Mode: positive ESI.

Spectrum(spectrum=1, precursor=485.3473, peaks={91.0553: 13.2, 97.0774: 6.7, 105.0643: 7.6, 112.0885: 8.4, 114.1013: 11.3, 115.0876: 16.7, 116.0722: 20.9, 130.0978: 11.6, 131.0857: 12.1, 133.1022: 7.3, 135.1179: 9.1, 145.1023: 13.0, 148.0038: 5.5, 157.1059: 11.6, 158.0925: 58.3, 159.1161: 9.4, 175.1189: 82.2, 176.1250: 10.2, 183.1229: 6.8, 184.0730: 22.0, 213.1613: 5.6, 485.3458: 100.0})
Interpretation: Small ions: 159.1161 C12H15+, 131.0857 C10H11+. It comes off at 386 s.

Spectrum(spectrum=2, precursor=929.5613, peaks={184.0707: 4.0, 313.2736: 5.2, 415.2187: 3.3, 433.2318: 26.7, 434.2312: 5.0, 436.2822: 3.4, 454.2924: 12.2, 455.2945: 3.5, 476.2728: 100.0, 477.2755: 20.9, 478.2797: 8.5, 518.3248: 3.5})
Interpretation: Ion formula probably C42H88N2NaO14P2+. It comes off at 392 s.

Spectrum(spectrum=3, precursor=544.3354, peaks={86.0977: 4.3, 104.1079: (49.6, "C5H14NO+"), 146.9808: (39.6, "C2H5NaO4P+"), 184.0726: 33.1, 339.2856: (21.5, "C19H40NaO3+"), 340.2911: 6.4, 441.2374: (7.2, "C21H39NaO6P+"), 485.2603: 100.0, 486.2638: 23.7, 487.2698: 2.9, 544.3332: (9.7, "precursor")})
Interpretation: Ion formula C26H52NNaO7P+; adduct and structure open. It comes off at 403 s.

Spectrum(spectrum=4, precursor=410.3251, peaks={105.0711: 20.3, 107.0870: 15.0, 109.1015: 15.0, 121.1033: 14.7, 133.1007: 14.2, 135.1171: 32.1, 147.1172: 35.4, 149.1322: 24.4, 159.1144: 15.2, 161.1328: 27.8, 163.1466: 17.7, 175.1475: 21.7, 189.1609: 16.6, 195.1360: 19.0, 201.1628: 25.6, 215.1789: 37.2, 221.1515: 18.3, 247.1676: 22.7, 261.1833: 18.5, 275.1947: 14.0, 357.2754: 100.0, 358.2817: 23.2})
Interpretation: Ion formula C24H44NO4+; adduct and structure open. This scan alone may not settle the call. It comes off at 373 s.

Spectrum(spectrum=5, precursor=802.6178, peaks={175.1494: 2.0, 243.2085: 2.5, 339.2654: 4.7, 357.2770: (100.0, "C24H37O2+"), 358.2820: 18.3, 359.2860: 2.7, 375.2894: (10.2, "C24H39O3+"), 376.2901: 3.6, 410.3217: 14.9, 411.3217: 4.8, 415.2792: 29.0, 433.2899: (6.8, "C33H37+"), 516.2977: 2.2})
Interpretation: [2M+NH4]+ of C24H40O4; probably ChenoDeoxyCholic acid, CC(CCC(=O)O)C1CCC2C3C(O)CC4CC(O)CCC4(C)C3CCC12C or a near isomer. Another ion of the same compound would help confirm this. It comes off at 372 s.

Spectrum(spectrum=6, precursor=462.2976, peaks={91.0555: 7.0, 98.9848: (19.1, "H4O4P+"), 100.0785: 6.7, 112.0923: 6.5, 119.0828: 13.4, 130.0984: 13.5, 133.0977: 8.7, 141.0708: (7.5, "C11H9+"), 155.0079: 12.5, 158.0968: (9.1, "C11H12N+"), 175.1190: 26.7, 178.1635: 6.2, 180.1730: 6.4, 184.0715: 9.9, 290.2838: (100.0, "C20H36N+"), 291.2870: 16.2, 292.2785: 9.1, 308.2924: 48.3, 309.2929: 8.6, 388.2611: (14.1, "C20H39NO4P+"), 444.2816: 9.9, 459.2997: 6.4})
Interpretation: Probably LPE O-18:3, C23H44NO6P, as [M+H]+. This scan alone may not settle the call. It comes off at 389 s.

Spectrum(spectrum=7, precursor=439.3628, peaks={107.0857: (10.0, "C8H11+"), 112.0874: (13.1, "C5H10N3+"), 112.9997: 6.4, 114.1074: 6.0, 115.0864: (12.0, "C5H11N2O+"), 116.0708: (25.0, "C5H10NO2+"), 141.0634: 5.4, 158.0932: (77.8, "C6H12N3O2+"), 159.0808: (11.4, "C11H11O+"), 169.0284: 6.6, 175.1182: (77.2, "C6H15N4O2+"), 179.0965: 5.2, 197.0798: 5.7, 266.2826: (67.5, "C18H36N+"), 267.2859: 18.1, 284.3000: 18.4, 379.3282: 5.0, 380.3131: (24.9, "C21H40N4O2+•"), 381.3098: (6.2, "C22H41N2O3+"), 422.3383: (11.0, "C24H44N3O3+"), 423.3389: 5.6, 439.3630: (100.0, "precursor")})
Interpretation: Probably FA 18:1 amide of arginine, C24H46N4O3, as [M+H]+. It comes off at 408 s.

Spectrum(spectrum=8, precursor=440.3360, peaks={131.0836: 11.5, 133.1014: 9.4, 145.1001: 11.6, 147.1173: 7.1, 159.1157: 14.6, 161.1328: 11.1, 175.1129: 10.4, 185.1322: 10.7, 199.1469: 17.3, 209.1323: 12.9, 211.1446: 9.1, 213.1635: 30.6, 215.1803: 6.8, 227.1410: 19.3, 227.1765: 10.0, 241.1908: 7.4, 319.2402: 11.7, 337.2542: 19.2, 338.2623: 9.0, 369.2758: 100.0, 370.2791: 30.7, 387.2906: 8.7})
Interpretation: Ion formula C25H46NO5+; adduct and structure open. It comes off at 367 s.

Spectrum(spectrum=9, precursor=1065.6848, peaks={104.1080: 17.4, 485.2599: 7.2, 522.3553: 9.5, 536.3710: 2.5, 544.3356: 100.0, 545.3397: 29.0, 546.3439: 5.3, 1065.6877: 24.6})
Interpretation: Ion formula C52H104N2NaO14P2+; adduct and structure open. Some main peaks are unassigned, so the spectrum may be mixed. It comes off at 404 s.

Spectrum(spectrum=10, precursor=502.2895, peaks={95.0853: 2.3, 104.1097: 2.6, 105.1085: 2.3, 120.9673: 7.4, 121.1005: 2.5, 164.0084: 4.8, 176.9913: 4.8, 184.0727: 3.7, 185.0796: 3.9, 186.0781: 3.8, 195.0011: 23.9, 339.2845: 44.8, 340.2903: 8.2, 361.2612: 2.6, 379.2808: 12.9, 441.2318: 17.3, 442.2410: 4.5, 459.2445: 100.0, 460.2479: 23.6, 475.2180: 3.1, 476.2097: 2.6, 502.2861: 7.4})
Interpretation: Ion formula C23H46NNaO7P+; adduct and structure open. Another ion of the same compound would help confirm this. It comes off at 401 s.

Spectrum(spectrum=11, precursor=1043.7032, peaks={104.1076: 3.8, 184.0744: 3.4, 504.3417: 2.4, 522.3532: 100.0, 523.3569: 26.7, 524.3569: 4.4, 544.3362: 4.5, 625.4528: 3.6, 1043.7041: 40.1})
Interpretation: Ion formula C52H105N2O14P2+; adduct and structure open. Some main peaks are unassigned, so the spectrum may be mixed. It comes off at 404 s.

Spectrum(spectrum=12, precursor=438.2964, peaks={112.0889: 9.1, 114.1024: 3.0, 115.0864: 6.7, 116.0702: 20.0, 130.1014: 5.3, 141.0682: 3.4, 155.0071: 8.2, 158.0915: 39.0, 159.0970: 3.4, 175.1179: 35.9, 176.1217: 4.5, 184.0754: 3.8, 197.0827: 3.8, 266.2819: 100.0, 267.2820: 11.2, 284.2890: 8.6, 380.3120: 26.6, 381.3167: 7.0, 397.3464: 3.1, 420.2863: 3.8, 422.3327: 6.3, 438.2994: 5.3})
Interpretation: Likely formula C21H44NO6P ([M+H]+, ion C21H45NO6P+). It comes off at 406 s.

Spectrum(spectrum=13, precursor=418.3060, peaks={78.0437: 4.5, 93.0726: 4.9, 109.0994: 5.7, 110.0711: (100.0, "C5H8N3+"), 111.0763: 15.4, 111.1167: (4.5, "C8H15+"), 116.9929: 4.0, 121.1031: 4.2, 133.0645: (5.4, "C9H9O+"), 133.1008: (6.4, "C10H13+"), 135.1158: (4.1, "C10H15+"), 140.0675: 6.6, 149.1272: 5.7, 156.0752: 54.9, 171.1202: 4.5, 176.1549: 5.4, 185.1320: (6.1, "C14H17+"), 188.0999: 4.1, 207.1261: 4.2, 208.0578: 4.5, 237.1815: 4.5, 416.2726: 4.9})
Interpretation: Likely formula C24H39N3O3 ([M+H]+, ion C24H40N3O3+). Class: Carboxylic acids and derivatives. It comes off at 376 s.

Spectrum(spectrum=14, precursor=590.3215, peaks={86.0964: (4.7, "C5H12N+"), 104.1077: (40.2, "C5H14NO+"), 105.1117: 3.1, 145.1001: (5.8, "C11H13+"), 146.9818: (21.0, "C2H5NaO4P+"), 164.9875: 2.6, 167.9832: 2.3, 188.1382: 3.3, 208.0033: 3.1, 222.1265: 9.2, 335.2112: 8.1, 385.2697: 4.7, 386.2776: 3.1, 407.2548: 4.3, 449.1951: 2.5, 487.2216: 2.8, 531.1013: 2.8, 531.2465: (100.0, "C27H41NaO7P+"), 532.1516: 2.2, 532.2531: (33.8, "C27H42NaO7P+•"), 533.2481: 5.8, 590.3178: (6.6, "precursor")})
Interpretation: A weak lead: LPC 22:6, C30H50NO7P, [M+Na]+. It comes off at 385 s.

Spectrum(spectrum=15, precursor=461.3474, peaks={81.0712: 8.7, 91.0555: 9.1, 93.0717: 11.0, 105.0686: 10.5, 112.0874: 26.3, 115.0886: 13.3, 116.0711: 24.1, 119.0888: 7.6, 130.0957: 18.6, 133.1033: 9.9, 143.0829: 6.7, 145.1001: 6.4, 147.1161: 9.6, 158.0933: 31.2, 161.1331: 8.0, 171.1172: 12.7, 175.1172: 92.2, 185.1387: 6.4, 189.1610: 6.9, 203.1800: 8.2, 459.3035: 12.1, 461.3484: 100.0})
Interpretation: Small ions: 171.1172 C13H15+, 161.1331 C12H17+, 147.1161 C11H15+, 116.0711 C5H10NO2+. It comes off at 386 s.

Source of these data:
Species: Mus musculus
Acquired on: maXis 4G
Study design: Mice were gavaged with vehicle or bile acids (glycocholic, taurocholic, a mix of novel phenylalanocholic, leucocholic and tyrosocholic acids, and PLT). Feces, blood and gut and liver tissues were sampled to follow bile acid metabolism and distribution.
Treatment: glycocholic acid gavage
Material: ileum
Extract: methanol-water (7:3)
Dataset: Bile acids gavage experiment
